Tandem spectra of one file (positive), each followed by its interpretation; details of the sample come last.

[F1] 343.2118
93.070 | 302 <C7H9+>
95.086 | 226 <C7H11+>
107.086 | 599 <C8H11+>
119.086 | 367 <C9H11+>
121.101 | 314 <C9H13+>
133.101 | 244 <C10H13+>
135.080 | 294 <C9H11O+>
139.075 | 628 <C8H11O2+>
149.096 | 604 <C10H13O+>
159.117 | 523 <C12H15+>
161.096 | 284 <C11H13O+>
165.091 | 514 <C10H13O2+>
175.148 | 298 <C13H19+>
179.107 | 921 <C11H15O2+>
187.112 | 488 <C13H15O+>
195.138 | 519 <C12H19O2+>
203.143 | 413
205.122 | 1000
217.159 | 469 <C15H21O+>
221.154 | 857 <C14H21O2+>
223.132 | 235 <C13H19O3+>
225.112 | 369 <C12H17O4+>
231.138 | 307 <C15H19O2+>
233.117 | 566
235.169 | 277 <C15H23O2+>
241.143 | 292 <C13H21O4+>
243.174 | 354 <C17H23O+>
245.153 | 366 <C16H21O2+ (C2H10O4 lost)>
249.148 | 401 <C15H21O3+ (C3H10O3 lost)>
251.128 | 769
261.185 | 564 <C17H25O2+ (CH6O4 lost)>
263.164 | 346 <C16H23O3+ (C2H8O3 lost)>
267.159 | 469 <C15H23O4+ (C3H8O2 lost)>
271.169 | 407 <C18H23O2+ (H8O4 lost)>
289.179 | 710 <C18H25O3+ (3 H2O lost)>
307.190 | 595 <C18H27O4+ (2 H2O lost)>
Interpretation: Likely formula C18H30O6 ([M+H]+, ion C18H31O6+). Confidence 0.91. Eluted at 5.5 min.

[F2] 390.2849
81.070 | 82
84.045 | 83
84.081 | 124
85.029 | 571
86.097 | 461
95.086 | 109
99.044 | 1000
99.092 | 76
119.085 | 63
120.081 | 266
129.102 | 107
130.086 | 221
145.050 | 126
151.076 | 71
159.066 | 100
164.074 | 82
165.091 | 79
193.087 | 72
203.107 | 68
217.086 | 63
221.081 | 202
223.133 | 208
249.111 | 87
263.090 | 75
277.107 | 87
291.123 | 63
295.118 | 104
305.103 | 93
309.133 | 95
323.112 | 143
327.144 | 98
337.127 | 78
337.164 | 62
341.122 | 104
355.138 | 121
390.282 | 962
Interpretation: Formula candidates: C20H40NO6+ 0.58. If C20H40NO6+: assigned ions: 203.107 C13H15O2+, 193.087 C11H13O3+, 165.091 C10H13O2+, 159.066 C7H11O4+, 151.076 C9H11O2+, 145.050 C6H9O4+, 119.085 C9H11+, 99.044 C5H7O2+, 95.086 C7H11+, 85.029 C4H5O2+, 81.070 C6H9+. Eluted at 5.5 min.

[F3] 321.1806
81.070 | 58 <C6H9+>
84.081 | 440 <C5H10N+>
89.060 | 65
91.054 | 87 <C7H7+>
97.065 | 56 <C6H9O+>
99.044 | 318 <C5H7O2+>
100.047 | 62
107.086 | 52 <C8H11+>
115.075 | 76 <C6H11O2+>
117.055 | 125 <C5H9O3+>
125.060 | 63 <C7H9O2+>
126.091 | 1000 <C7H12NO+>
127.075 | 104 <C7H11O2+>
144.102 | 56 <C7H14NO2+>
145.102 | 74 <C11H13+>
157.101 | 67 <C12H13+>
159.117 | 62 <C12H15+>
165.048 | 188
173.096 | 75 <C12H13O+>
175.112 | 54 <C12H15O+>
187.112 | 63 <C13H15O+>
201.090 | 65 <C13H13O2+>
203.139 | 155 <C9H19N2O3+>
215.107 | 89 <C14H15O2+>
229.121 | 95
243.101 | 57 <C15H15O3+ (C2H10N2O lost)>
243.139 | 57 <C16H19O2+ (CH6N2O2 lost)>
257.113 | 61
257.153 | 67
261.120 | 80
275.129 | 85 <C16H19O4+ (CH6N2 lost)>
289.116 | 69
289.154 | 120 <C16H21N2O3+ (CH4O lost)>
303.124 | 97
303.160 | 108
321.176 | 216
Interpretation: Likely formula C17H24N2O4 ([M+H]+, ion C17H25N2O4+). Confidence 0.81. Eluted at 5.5 min.

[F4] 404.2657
82.065 | 58 <C5H8N+>
84.081 | 25
85.028 | 29
86.097 | 292 <C5H12N+>
91.054 | 24
99.044 | 39
99.092 | 673 <C5H11N2+>
119.085 | 28
120.081 | 62 <C8H10N+>
129.102 | 28
141.114 | 111 <C6H13N4+>
187.055 | 21
204.138 | 170 <C13H18NO+>
207.102 | 20
221.081 | 31
231.100 | 22
232.133 | 76 <C14H18NO2+>
245.116 | 23
259.096 | 25
263.127 | 22
277.108 | 29
291.123 | 39
309.096 | 22
309.132 | 33
319.118 | 20
323.112 | 28
323.149 | 34
327.144 | 20
330.217 | 168 <C19H28N3O2+ (C2H6N2O lost)>
337.128 | 43
351.144 | 36
355.139 | 30
358.240 | 23
369.157 | 37
372.240 | 1000 <C20H30N5O2+ (CH4O lost)>
386.235 | 50
Interpretation: Ion formula probably C21H34N5O3+. Confidence 0.80. Eluted at 5.5 min.

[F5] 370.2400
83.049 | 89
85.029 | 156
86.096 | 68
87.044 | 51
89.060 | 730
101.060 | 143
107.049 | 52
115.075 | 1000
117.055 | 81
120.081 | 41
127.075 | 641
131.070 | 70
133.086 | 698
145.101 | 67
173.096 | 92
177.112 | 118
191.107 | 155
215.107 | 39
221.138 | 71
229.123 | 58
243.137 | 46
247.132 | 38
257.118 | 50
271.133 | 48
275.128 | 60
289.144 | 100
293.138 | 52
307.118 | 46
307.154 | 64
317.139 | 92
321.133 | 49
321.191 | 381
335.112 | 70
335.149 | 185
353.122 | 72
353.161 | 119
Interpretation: Low-mass fragments fit 145.101 C11H13+, 133.086 C6H13O3+, 131.070 C6H11O3+, 127.075 C7H11O2+, 117.055 C5H9O3+, 115.075 C6H11O2+, 107.049 C7H7O+, 101.060 C5H9O2+, 89.060 C4H9O2+, 87.044 C4H7O2+, 86.096 C5H12N+, 85.029 C4H5O2+, 83.049 C5H7O+. Eluted at 5.5 min.

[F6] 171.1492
83.085 | 126 <C6H11+ (C3H8N2O lost)>
89.071 | 859 <C3H9N2O+ (C6H10 lost)>
171.149 | 1000 <C9H19N2O+ precursor>
Interpretation: Likely formula C9H18N2O ([M+H]+, ion C9H19N2O+). Confidence 0.93. Eluted at 5.5 min.
Structure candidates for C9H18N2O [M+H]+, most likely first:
2-amino-N-cyclohexylpropanamide, CC(N)C(=O)NC1CCCCC1 (8%)
2-(methylamino)-N-(1-methylcyclopentyl)acetamide, CNCC(=O)NC1(C)CCCC1 (4%)
1-Cyclohexyl-3-ethylurea, CCNC(=O)NC1CCCCC1 (4%)
something else (84%)

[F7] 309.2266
81.070 | 46 <C6H9+>
95.049 | 36
99.080 | 68 <C6H11O+>
105.070 | 48 <C8H9+>
109.065 | 39
115.075 | 68 <C6H11O2+>
117.091 | 1000 <C6H13O2+>
119.085 | 48 <C9H11+>
133.101 | 274 <C10H13+>
135.117 | 142 <C10H15+>
142.040 | 44
143.085 | 34
151.112 | 74 <C10H15O+>
157.101 | 43 <C12H13+>
159.117 | 35
161.096 | 54 <C11H13O+>
175.133 | 152 <C9H19O3+>
179.082 | 56
189.090 | 56
193.122 | 96 <C12H17O2+>
203.106 | 59
204.102 | 45
206.118 | 136
222.112 | 48
231.100 | 53
232.097 | 57
245.117 | 59
249.115 | 35
250.107 | 189
263.127 | 43
273.113 | 40
273.146 | 35
277.117 | 54
291.125 | 65
291.160 | 35
309.224 | 94 <C15H33O6+ precursor>
Interpretation: Likely formula C15H32O6 ([M+H]+, ion C15H33O6+). A better scan would help confirm this. Confidence 0.89. Eluted at 5.5 min.

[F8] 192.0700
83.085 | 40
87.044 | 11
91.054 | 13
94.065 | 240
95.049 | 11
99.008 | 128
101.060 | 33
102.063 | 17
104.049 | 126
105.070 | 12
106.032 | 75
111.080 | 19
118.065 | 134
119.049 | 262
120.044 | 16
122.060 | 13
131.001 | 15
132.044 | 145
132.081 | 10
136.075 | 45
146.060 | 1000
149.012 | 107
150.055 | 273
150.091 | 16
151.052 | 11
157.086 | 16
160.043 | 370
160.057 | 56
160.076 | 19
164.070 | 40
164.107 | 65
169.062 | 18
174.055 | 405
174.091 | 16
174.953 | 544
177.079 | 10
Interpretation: Mass differences fit CH4O to 160.043. Low-mass fragments fit 118.065 C8H8N+. Eluted at 5.5 min.

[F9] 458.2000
84.045 | 156
84.081 | 131
86.097 | 1000
89.060 | 159 <C4H9O2+>
99.044 | 153 <C5H7O2+>
116.071 | 174
117.055 | 587 <C5H9O3+>
120.081 | 129
127.075 | 209 <C7H11O2+>
129.102 | 156
146.117 | 126
157.086 | 113 <C8H13O3+>
185.165 | 130
201.092 | 110 <C13H13O2+>
271.132 | 136
285.113 | 115
299.128 | 141 <C18H19O4+>
303.121 | 113
317.138 | 175 <C18H21O5+>
327.123 | 111 <C19H19O5+>
331.117 | 126 <C18H19O6+>
331.148 | 136
345.133 | 219 <C19H21O6+>
349.128 | 107 <C18H21O7+>
359.149 | 184 <C20H23O6+ (CH9NO4 lost)>
363.144 | 204 <C19H23O7+ (C2H9NO3 lost)>
373.128 | 155 <C20H21O7+ (CH11NO3 lost)>
377.159 | 285 <C20H25O7+ (CH7NO3 lost)>
387.141 | 127
391.138 | 216 <C20H23O8+ (CH9NO2 lost)>
395.174 | 129
405.154 | 248 <C21H25O8+ (2 H2O + NH3 lost)>
409.150 | 139 <C20H25O9+ (CH7NO lost)>
423.170 | 280
441.180 | 134
447.346 | 173
Interpretation: Ion formula probably C21H32NO10+. A better scan would help confirm this. Confidence 0.84. Eluted at 5.5 min.

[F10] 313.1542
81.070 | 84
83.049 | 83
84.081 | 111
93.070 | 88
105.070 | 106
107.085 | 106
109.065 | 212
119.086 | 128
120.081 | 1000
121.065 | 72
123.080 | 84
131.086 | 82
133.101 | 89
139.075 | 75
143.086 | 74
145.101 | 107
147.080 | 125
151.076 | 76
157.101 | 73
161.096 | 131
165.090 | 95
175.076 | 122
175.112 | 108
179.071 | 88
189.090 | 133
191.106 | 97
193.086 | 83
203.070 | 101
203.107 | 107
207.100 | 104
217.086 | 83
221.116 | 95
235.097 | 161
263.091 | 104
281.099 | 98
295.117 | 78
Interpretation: Low-mass fragments fit 157.101 C12H13+, 151.076 C9H11O2+, 145.101 C11H13+, 143.086 C11H11+, 133.101 C10H13+, 131.086 C10H11+, 123.080 C8H11O+, 121.065 C8H9O+, 120.081 C8H10N+, 119.086 C9H11+, 109.065 C7H9O+, 107.085 C8H11+, 105.070 C8H9+, 93.070 C7H9+, 84.081 C5H10N+, 83.049 C5H7O+, 81.070 C6H9+. Formula candidates: C18H21N2O3+ 0.43. Eluted at 5.5 min.

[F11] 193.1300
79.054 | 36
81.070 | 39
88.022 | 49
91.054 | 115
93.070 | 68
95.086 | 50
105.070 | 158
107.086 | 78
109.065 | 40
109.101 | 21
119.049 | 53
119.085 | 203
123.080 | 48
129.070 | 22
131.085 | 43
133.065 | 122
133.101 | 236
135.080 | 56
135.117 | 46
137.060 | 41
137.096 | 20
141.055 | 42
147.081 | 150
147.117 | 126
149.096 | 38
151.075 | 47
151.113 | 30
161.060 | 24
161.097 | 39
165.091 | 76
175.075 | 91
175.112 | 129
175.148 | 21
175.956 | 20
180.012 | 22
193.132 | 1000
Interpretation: Low-mass fragments fit 109.101 C8H13+, 95.086 C7H11+, 81.070 C6H9+. Eluted at 5.6 min.

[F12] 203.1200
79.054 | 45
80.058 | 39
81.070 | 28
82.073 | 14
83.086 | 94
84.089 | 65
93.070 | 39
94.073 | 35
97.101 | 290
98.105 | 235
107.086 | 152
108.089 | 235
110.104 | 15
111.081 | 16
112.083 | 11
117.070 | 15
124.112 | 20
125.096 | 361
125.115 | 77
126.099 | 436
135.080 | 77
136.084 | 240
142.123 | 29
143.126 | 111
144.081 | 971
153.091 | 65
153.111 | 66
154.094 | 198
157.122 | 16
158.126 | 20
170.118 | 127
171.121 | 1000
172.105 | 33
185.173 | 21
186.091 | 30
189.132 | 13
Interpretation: Low-mass fragments fit 125.096 C8H13O+, 97.101 C7H13+, 83.086 C6H11+. Eluted at 5.6 min.

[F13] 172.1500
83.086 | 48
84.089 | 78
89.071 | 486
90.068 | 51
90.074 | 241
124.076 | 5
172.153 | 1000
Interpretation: No annotation. Eluted at 5.6 min.

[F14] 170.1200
79.054 | 391 <C6H7+ (C3H9NO2 lost)>
81.070 | 120 <C6H9+ (C3H7NO2 lost)>
82.065 | 31
83.049 | 35
83.086 | 549 <C6H11+ (C3H5NO2 lost)>
84.081 | 24
86.060 | 114 <C4H8NO+ (C5H8O lost)>
91.054 | 29
93.070 | 182 <C7H9+ (C2H7NO2 lost)>
95.086 | 15
97.101 | 1000 <C7H13+ (C2H3NO2 lost)>
100.076 | 66 <C5H10NO+ (C4H6O lost)>
100.112 | 115 <C6H14N+ (C3H2O2 lost)>
107.086 | 894 <C8H11+ (CH5NO2 lost)>
109.065 | 15
109.101 | 110 <C8H13+ (CH3NO2 lost)>
110.097 | 23
111.080 | 50 <C7H11O+ (C2H5NO lost)>
114.055 | 12
117.070 | 39
124.112 | 487 <C8H14N+ (CH2O2 lost)>
125.096 | 942 <C8H13O+ (CH3NO lost)>
128.071 | 16
135.080 | 421 <C9H11O+ (H2O + NH3 lost)>
138.001 | 15
142.123 | 322 <C8H16NO+ (CO lost)>
143.106 | 18
152.107 | 96 <C9H14NO+ (H2O lost)>
152.143 | 88
153.091 | 187 <C9H13O2+ (NH3 lost)>
170.118 | 677 <C9H16NO2+ precursor>
Interpretation: Likely formula C9H15NO2 ([M+H]+, ion C9H16NO2+). Confidence 0.81. Eluted at 5.6 min.

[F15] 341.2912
81.070 | 34
89.060 | 181
89.071 | 115 <C3H9N2O+>
101.060 | 152 <C5H9O2+>
102.063 | 73
105.070 | 36
107.085 | 33
109.065 | 36
117.055 | 177
118.058 | 82
119.086 | 44 <C9H11+>
120.081 | 38
121.065 | 36
133.086 | 109
133.101 | 34
135.080 | 33
145.101 | 38
157.101 | 34
159.081 | 37
161.095 | 36
171.119 | 34
171.149 | 1000 <C9H19N2O+>
175.075 | 37
175.112 | 40
189.091 | 43
199.111 | 39
203.106 | 61
217.086 | 35
217.123 | 54
231.102 | 45
245.117 | 50
263.127 | 42
277.142 | 34
291.123 | 36
323.150 | 49
324.150 | 49
Interpretation: Ion formula probably C18H37N4O2+. Confidence 0.88. Eluted at 5.6 min.

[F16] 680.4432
81.070 | 55 <C6H9+>
85.065 | 12
86.096 | 16
87.044 | 160 <C4H7O2+>
89.060 | 1000 <C4H9O2+>
99.080 | 225 <C6H11O+>
103.075 | 14
107.070 | 27
113.096 | 40 <C7H13O+>
117.091 | 13
125.096 | 12
131.070 | 53 <C6H11O3+>
133.086 | 757 <C6H13O3+>
143.107 | 65 <C8H15O2+>
151.096 | 14
175.097 | 29
177.112 | 205 <C8H17O4+>
187.133 | 43 <C10H19O3+>
195.123 | 15
221.139 | 38
231.159 | 17
239.149 | 49 <C10H23O6+>
283.175 | 56 <C12H27O7+>
327.201 | 34
447.347 | 22
663.417 | 103 <C30H63O15+ (NH3 lost)>
Interpretation: [M+NH4]+ of C30H62O15; a weak lead is OCCOCCOCCOCCOCCOCCOCCCCOCCOCCOCCOCCOCCOCCOCCO or something close to it. Likely class: Organooxygen compounds. Confidence 0.52. Eluted at 5.6 min.
Structure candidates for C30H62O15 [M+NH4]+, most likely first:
CCOCCOCCOCCOCCOCCOCCOCCOCCOCCOCCOCCOCCOCCOCCO (30%)
OCCOCCOCCOCCOCCOCCOCCCCOCCOCCOCCOCCOCCOCCOCCO (17%)
something else (53%)

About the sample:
Source given for the study: environmental samples
Acquired on: Q Exactive
Extract: solid-phase extraction (PPL)
Material: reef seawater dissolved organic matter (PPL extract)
Setting: coral reef, Moorea
Title: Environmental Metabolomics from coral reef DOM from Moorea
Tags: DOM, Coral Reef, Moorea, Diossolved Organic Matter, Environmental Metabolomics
